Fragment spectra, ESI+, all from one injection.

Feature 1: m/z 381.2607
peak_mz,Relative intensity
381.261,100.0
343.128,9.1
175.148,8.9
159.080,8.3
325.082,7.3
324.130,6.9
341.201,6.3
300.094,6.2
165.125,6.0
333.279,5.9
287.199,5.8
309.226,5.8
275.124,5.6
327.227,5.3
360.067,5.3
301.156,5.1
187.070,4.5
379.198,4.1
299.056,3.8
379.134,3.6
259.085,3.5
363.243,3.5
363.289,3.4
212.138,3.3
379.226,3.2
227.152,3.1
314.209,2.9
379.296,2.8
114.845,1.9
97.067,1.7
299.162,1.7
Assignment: Tentative composition C22H37O5+. A better scan would help confirm this. Elutes at 308 s.

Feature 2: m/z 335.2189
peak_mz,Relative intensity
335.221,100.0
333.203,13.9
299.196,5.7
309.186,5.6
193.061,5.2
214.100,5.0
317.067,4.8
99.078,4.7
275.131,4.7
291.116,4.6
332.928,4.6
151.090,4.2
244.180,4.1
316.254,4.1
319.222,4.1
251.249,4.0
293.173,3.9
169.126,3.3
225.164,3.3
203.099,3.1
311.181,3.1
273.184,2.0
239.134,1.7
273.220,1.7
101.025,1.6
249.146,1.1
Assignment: Tentative composition C20H31O4+. A better scan would help confirm this. Elutes at 309 s.

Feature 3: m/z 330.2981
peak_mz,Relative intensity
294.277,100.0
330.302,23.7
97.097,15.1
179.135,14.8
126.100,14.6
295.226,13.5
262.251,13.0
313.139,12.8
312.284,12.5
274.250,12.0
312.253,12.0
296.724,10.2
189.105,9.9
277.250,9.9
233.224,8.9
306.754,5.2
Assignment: Tentative composition C19H40NO3+. Elutes at 310 s.
Annotated peaks: m/z 233.224 C17H29+ (C2H11NO3 lost) | m/z 262.251 C18H32N+ (CH8O3 lost) | m/z 277.250 C19H33O+ (2 H2O + NH3 lost) | m/z 294.277 C19H36NO+ (2 H2O lost) | m/z 330.302 precursor
Chance of each structure for C19H39NO3 [M+H]+: Penaresidin A, CCC(C)C(O)CCCCCCCCCCC1NC(CO)C1O, p=0.32 | Penaresidin B, CC(C)CC(O)CCCCCCCCCCC1NC(CO)C1O, p=0.08 | CCC(C)CC(O)CCCCCCCCCC1NC(CO)C1O, p=0.05 | 3,4-dihydroxy-N-pentadecylbutanamide, CCCCCCCCCCCCCCCNC(=O)CC(O)CO, p=0.04 | CCCCCCCCCCCCCCC(O)CC(=O)NCCO (in silico), p=0.03 | not listed, p=0.48

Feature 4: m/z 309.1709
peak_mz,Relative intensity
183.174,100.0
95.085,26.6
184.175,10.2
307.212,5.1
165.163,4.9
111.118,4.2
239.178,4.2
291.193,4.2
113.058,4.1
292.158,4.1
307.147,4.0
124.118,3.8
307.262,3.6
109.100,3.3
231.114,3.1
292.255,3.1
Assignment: Tentative composition C14H29O5S+. A better scan would help confirm this. Elutes at 313 s.
Annotated peaks: m/z 95.085 C7H11+ | m/z 111.118 C8H15+ | m/z 165.163 C12H21+ | m/z 183.174 C12H23O+
Chance of each structure for C14H28O5S [M+H]+: 2-dodecanoyloxyethanesulfonic acid, CCCCCCCCCCCC(=O)OCCS(=O)(=O)O, p=0.31 | 1-hydroxyethylsulfonyl dodecanoate, CCCCCCCCCCCC(=O)OS(=O)(=O)C(C)O, p=0.03 | not listed, p=0.66

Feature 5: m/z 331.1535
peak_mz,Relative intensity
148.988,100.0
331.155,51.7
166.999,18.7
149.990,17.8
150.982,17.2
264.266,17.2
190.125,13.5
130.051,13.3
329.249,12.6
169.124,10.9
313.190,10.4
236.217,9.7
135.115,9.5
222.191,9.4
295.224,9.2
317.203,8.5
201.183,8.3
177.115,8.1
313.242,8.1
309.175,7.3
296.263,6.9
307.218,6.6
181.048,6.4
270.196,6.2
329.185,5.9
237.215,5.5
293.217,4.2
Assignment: Tentatively 2-dodecanoyloxyethanesulfonic acid, CCCCCCCCCCCC(=O)OCCS(=O)(=O)O or a related isomer (C14H28O5S, [M+Na]+). A better scan would help confirm this. Elutes at 314 s.
Annotated peaks: m/z 148.988 C2H6NaO4S+ | m/z 166.999 C4H7O5S+ | m/z 201.183 C12H25O2+ | m/z 331.155 precursor
Chance of each structure for C14H28O5S [M+Na]+: 2-dodecanoyloxyethanesulfonic acid, CCCCCCCCCCCC(=O)OCCS(=O)(=O)O, p=0.61 | not listed, p=0.39

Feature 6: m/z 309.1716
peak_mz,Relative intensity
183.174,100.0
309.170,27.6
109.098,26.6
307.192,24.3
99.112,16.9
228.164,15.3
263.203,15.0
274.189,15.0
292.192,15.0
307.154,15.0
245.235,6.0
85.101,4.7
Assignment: Likely formula C14H28O5S ([M+H]+, ion C14H29O5S+). Elutes at 314 s.

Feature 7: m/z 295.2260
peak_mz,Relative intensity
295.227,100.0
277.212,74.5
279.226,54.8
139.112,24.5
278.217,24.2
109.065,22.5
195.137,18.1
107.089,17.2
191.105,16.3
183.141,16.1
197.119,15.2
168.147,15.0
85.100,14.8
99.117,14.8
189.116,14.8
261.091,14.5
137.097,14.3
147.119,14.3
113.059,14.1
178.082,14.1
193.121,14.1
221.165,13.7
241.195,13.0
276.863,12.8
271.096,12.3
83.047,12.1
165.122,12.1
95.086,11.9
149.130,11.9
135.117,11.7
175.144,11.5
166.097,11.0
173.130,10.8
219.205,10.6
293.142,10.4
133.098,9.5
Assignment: Tentative composition C18H31O3+. Elutes at 318 s.

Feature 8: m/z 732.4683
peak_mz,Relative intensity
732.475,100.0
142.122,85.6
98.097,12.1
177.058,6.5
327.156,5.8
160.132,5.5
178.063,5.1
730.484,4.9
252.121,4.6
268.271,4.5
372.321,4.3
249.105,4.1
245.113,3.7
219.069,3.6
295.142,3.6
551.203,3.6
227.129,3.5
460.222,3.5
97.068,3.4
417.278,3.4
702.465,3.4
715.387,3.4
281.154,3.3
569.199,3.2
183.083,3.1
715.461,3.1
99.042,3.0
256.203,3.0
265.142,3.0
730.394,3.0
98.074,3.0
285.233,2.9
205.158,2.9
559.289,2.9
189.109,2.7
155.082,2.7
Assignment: By mass alone: 98.097 C6H12N+. Formula: undetermined. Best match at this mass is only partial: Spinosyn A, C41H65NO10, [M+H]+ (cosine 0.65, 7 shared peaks). Elutes at 318 s.

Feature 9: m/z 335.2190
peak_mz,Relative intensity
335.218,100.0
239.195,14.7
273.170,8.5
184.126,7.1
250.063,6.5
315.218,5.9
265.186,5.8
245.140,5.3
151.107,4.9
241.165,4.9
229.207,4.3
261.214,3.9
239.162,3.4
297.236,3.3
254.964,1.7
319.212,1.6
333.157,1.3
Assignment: Tentative composition C18H32NaO4+. A better scan would help confirm this. Elutes at 318 s.

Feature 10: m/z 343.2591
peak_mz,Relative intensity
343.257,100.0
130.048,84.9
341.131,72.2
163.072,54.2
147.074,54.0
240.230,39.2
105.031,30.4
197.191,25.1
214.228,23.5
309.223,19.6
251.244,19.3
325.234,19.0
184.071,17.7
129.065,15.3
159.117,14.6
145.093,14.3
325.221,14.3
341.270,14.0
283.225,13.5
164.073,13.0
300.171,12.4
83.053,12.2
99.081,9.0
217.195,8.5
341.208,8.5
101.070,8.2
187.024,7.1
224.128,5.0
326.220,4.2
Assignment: Tentative composition C18H35N2O4+. Elutes at 318 s.

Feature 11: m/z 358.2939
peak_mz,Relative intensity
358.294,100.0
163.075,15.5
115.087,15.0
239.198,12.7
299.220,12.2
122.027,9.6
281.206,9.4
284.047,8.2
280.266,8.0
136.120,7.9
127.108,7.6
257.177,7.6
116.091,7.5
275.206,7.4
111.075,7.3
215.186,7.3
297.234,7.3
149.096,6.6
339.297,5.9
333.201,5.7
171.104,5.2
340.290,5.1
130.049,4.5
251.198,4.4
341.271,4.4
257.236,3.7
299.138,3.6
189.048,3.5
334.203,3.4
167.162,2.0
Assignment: Tentative composition C20H40NO4+. A better scan would help confirm this. Elutes at 318 s.

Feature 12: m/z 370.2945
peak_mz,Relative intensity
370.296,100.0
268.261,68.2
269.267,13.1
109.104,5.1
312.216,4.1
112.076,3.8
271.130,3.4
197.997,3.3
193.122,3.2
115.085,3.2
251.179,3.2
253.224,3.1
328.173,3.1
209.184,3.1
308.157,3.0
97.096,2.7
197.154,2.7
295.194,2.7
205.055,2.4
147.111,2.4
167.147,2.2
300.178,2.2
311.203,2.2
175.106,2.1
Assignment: Tentative composition C21H40NO4+. Elutes at 321 s.
Annotated peaks: m/z 112.076 C6H10NO+ | m/z 193.122 C12H17O2+ | m/z 197.154 C12H21O2+ | m/z 268.261 C17H34NO+ | m/z 312.216 C17H30NO4+ (C4H10 lost) | m/z 370.296 precursor

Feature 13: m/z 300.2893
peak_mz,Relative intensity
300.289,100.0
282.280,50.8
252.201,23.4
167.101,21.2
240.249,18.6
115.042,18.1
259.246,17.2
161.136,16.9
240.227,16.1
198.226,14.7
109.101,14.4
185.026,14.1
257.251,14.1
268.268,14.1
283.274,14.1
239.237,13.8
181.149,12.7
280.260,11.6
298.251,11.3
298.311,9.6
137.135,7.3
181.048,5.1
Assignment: Composition C18H38NO2+; not identified further. Elutes at 323 s.

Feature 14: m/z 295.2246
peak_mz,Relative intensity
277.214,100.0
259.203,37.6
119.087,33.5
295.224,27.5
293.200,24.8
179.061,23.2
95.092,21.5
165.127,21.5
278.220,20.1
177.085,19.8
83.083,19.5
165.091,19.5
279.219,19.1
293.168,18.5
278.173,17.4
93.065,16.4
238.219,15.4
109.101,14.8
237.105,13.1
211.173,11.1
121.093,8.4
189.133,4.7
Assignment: Likely formula C18H30O3 ([M+H]+, ion C18H31O3+). Elutes at 323 s.

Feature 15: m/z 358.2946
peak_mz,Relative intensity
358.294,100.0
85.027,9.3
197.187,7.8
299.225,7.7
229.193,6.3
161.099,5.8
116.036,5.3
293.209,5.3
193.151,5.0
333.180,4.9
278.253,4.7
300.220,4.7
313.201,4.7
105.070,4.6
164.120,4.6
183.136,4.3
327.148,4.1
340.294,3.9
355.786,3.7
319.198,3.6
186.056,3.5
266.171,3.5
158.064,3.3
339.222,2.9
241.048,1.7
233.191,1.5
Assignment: Tentative composition C20H40NO4+. Elutes at 324 s.

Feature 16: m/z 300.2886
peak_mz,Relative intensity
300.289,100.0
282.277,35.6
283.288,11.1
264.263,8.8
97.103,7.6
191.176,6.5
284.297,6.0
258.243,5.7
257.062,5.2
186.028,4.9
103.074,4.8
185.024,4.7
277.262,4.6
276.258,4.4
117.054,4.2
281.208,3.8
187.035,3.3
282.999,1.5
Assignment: Likely formula C18H37NO2 ([M+H]+, ion C18H38NO2+). Elutes at 325 s.

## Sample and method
Organism or sample type: Homo sapiens
Acquired on: maXis
Preparation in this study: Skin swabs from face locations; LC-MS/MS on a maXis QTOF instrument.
Treatment: no cleanser (washout, water only)
Time: end of washout, week 4
Material: facial skin swab
Study: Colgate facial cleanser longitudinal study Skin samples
Tags: Facial cleanser, skin, temporal
